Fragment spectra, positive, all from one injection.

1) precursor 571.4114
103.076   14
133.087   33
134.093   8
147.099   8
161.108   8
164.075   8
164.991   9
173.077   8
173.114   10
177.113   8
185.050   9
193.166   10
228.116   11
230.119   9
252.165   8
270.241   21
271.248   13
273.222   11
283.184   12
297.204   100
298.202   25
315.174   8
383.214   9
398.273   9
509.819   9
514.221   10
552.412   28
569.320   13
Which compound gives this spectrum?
A weak lead: MG 12:0, C15H30O4, [2M+Na]+. This ion alone may not settle the call. Confidence 0.59. Retention time: 5.9 min.
Peaks:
  103.076 C5H11O2+
  173.077 C6H14NaO4+
  273.222 C19H29O+
  315.174 C14H28NaO6+

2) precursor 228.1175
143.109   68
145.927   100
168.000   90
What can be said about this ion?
Ion formula probably C9H19NNaO4+. This ion alone may not settle the call. Retention time: 5.1 min.

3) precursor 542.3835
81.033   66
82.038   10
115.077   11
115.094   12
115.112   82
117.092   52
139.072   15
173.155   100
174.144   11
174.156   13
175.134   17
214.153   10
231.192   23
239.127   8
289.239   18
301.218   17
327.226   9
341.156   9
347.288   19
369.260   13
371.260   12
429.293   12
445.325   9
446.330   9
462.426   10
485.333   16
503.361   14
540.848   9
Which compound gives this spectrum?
Small ions: 117.092 C6H13O2+, 115.077 C6H11O2+. Formula: undetermined. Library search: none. Retention time: 8.5 min.

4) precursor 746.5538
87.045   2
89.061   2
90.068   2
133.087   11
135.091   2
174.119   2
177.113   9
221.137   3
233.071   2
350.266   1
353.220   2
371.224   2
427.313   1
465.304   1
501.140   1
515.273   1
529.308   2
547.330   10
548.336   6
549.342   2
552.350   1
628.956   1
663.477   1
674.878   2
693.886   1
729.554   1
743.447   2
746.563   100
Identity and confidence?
Ion formula probably C37H80NO13+. A better scan would help confirm this. Confidence 0.61. Retention time: 6.8 min.
Peaks:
  87.045 C4H7O2+
  89.061 C4H9O2+
  133.087 C6H13O3+
  177.113 C8H17O4+
  221.137 C10H21O5+
  350.266 C21H36NO3+
  547.330 C24H51O13+ (loss of C13H29N)
  746.563 precursor
Structure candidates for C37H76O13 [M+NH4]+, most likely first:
  CCCCCCCCCCCCCOCCOCCOCCOCCOCCOCCOCCOCCOCCOCCOCCOCCO 0.19
  CC(C)CCCCCCCCCCOCCOCCOCCOCCOCCOCCOCCOCCOCCOCCOCCOCCO 0.05
  something else 0.76

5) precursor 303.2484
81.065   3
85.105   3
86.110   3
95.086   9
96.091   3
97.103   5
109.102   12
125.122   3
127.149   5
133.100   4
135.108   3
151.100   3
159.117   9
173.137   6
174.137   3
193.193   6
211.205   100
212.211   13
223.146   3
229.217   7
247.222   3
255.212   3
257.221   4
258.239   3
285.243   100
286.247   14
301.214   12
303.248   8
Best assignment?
Small ions: 95.086 C7H11+. Formula: undetermined. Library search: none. Retention time: 6.6 min.

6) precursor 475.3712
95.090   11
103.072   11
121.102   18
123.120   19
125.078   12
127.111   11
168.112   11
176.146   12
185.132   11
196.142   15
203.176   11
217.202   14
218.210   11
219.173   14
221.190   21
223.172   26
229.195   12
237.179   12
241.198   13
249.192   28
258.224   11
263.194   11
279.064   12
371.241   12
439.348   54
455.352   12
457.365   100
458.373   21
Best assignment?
Mass differences fit 2 H2O to 439.348. Small ions: 121.102 C9H13+. Formula: undetermined. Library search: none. Retention time: 7.3 min.

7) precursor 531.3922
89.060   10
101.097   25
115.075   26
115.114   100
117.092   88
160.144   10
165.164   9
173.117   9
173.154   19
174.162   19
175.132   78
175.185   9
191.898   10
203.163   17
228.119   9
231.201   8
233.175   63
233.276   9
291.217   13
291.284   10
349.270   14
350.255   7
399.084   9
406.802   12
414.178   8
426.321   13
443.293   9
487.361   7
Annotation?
Small ions: 174.162 C8H20N3O+, 165.164 C12H21+, 160.144 C7H18N3O+, 89.060 C4H9O2+. Formula: undetermined. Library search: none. Retention time: 8.5 min.

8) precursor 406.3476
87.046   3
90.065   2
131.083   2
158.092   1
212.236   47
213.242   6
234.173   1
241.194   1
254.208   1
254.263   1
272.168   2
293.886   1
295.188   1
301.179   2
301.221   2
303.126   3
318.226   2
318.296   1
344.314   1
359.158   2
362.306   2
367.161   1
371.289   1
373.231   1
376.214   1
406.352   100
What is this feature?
Ion C22H48NO5+, likely [M+H]+ of C22H47NO5; structure open. A better scan would help confirm this. Confidence 0.71. Retention time: 4.9 min.
Peaks:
  212.236 C14H30N+ (loss of C8H18O5)
  406.352 precursor
Structure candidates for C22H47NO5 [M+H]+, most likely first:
  CCCCCCCCCCCCNCCOCCOCCOCCOCCO (in silico) 0.15
  something else 0.85

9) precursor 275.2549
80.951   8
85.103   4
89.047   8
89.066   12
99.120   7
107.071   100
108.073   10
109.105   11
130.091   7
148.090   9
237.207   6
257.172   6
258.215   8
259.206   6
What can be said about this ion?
Ion formula probably C16H35O3+. A better scan would help confirm this. Confidence 0.52. Retention time: 6.7 min.
Peaks:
  107.071 C4H11O3+ (loss of C12H24)
Structure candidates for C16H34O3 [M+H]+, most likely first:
  2-(2-dodecoxyethoxy)ethanol, CCCCCCCCCCCCOCCOCCO 0.15
  something else 0.85

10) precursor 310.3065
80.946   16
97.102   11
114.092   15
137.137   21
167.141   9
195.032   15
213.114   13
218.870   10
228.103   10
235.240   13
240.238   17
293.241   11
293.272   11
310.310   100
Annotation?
Ion formula probably C20H40NO+. A better scan would help confirm this. Retention time: 7.8 min.

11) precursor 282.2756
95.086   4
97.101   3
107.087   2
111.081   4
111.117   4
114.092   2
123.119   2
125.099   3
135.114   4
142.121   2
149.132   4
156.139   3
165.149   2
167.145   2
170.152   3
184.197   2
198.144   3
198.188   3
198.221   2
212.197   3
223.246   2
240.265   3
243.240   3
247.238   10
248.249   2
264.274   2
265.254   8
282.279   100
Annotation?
Ion formula probably C18H36NO+. A better scan would help confirm this. Confidence 0.86. Retention time: 7.2 min.
Peaks:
  95.086 C7H11+ (loss of C11H25NO)
  97.101 C7H13+ (loss of C11H23NO)
  107.087 C8H11+ (loss of C10H25NO)
  111.081 C7H11O+ (loss of C11H25N)
  111.117 C8H15+ (loss of C10H21NO)
  114.092 C6H12NO+ (loss of C12H24)
  123.119 C9H15+ (loss of C9H21NO)
  142.121 C8H16NO+ (loss of C10H20)
  149.132 C11H17+ (loss of C7H19NO)
  156.139 C9H18NO+ (loss of C9H18)
  167.145 C11H19O+ (loss of C7H17N)
  170.152 C10H20NO+ (loss of C8H16)
  198.221 C13H28N+ (loss of C5H8O)
  265.254 C18H33O+ (loss of NH3)
  282.279 precursor

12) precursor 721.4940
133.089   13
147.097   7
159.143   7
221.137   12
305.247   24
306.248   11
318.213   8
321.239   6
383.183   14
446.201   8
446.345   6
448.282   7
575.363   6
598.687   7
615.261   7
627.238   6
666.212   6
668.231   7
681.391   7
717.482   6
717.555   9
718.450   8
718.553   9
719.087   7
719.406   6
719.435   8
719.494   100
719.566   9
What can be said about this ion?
Formula: undetermined. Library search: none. Retention time: 6.6 min.

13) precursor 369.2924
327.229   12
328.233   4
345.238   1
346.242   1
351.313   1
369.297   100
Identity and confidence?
Ion formula probably C20H42NaO4+. This ion alone may not settle the call. Retention time: 7.4 min.

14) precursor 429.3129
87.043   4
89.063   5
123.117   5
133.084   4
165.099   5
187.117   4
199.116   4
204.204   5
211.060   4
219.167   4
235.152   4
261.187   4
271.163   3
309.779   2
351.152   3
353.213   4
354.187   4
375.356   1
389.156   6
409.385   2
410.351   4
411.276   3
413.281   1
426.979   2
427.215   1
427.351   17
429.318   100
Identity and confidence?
Ion formula probably C22H46NaO6+. This ion alone may not settle the call. Retention time: 6.7 min.

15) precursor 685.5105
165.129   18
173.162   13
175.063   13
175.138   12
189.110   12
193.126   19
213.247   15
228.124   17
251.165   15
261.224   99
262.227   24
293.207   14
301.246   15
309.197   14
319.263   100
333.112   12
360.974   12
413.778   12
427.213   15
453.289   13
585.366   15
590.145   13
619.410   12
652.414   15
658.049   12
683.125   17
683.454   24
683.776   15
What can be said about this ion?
Small ions: 165.129 C11H17O+. Formula: undetermined. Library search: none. Retention time: 8.5 min.

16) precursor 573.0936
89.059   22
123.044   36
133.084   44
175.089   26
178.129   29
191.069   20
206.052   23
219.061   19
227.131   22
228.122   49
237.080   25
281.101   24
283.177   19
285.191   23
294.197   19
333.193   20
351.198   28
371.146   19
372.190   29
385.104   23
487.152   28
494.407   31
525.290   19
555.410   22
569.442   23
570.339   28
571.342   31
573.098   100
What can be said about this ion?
Ion formula probably C28H22NaO12+. This ion alone may not settle the call. Some main peaks are unassigned, so the spectrum may be mixed. Retention time: 5.0 min.

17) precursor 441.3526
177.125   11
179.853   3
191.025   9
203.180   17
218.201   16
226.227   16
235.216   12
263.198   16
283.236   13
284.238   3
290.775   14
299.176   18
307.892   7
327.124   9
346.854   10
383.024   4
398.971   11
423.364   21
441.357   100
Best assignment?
Ion formula probably C24H50NaO5+. This ion alone may not settle the call. Retention time: 8.1 min.

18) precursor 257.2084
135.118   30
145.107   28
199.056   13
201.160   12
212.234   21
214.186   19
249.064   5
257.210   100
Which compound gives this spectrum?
Ion formula probably C15H29O3+. A better scan would help confirm this. Retention time: 5.9 min.

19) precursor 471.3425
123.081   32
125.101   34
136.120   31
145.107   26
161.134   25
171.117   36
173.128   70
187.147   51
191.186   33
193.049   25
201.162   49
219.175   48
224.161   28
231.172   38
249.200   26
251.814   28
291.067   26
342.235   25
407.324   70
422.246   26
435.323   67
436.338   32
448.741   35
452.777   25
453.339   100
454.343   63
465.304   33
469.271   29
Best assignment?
The ion is C30H47O4+. A better scan would help confirm this. Some main peaks are unassigned, so the spectrum may be mixed. Retention time: 5.0 min.

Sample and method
Source: Homo sapiens
MS platform: maXis
Preparation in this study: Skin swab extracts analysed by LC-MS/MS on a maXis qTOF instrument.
Run details: material: skin swab extract
Title: skin swabs
Keywords: skin swabs, lesions
Repository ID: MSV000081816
